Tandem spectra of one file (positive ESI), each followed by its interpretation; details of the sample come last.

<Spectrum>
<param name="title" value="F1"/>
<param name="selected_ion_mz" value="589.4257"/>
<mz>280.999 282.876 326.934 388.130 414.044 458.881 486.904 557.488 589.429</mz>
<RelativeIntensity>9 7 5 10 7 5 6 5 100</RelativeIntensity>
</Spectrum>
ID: Ion formula probably C30H62NaO9+. Another ion of the same compound would help confirm this. Retention 9.6 min.

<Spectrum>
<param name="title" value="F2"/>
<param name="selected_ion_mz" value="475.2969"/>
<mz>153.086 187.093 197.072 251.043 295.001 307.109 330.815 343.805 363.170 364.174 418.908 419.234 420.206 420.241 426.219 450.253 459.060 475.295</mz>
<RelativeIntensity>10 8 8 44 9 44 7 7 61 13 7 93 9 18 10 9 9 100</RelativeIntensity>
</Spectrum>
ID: Ion formula probably C28H44O4P+. Confidence 0.57. Retention 9.4 min.
Peak assignments: m/z 307.109 C16H20O4P+; m/z 363.170 C20H28O4P+; m/z 419.234 C24H36O4P+ (C4H8 lost); m/z 475.295 precursor

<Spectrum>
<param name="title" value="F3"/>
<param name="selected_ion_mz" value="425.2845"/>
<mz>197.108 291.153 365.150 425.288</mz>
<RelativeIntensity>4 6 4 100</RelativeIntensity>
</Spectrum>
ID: Ion formula C22H42NaO6+; adduct and structure open. Another ion of the same compound would help confirm this. Retention 9.8 min.

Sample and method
Source: Citrus sinensis
Acquired on: maXis 4G
Preparation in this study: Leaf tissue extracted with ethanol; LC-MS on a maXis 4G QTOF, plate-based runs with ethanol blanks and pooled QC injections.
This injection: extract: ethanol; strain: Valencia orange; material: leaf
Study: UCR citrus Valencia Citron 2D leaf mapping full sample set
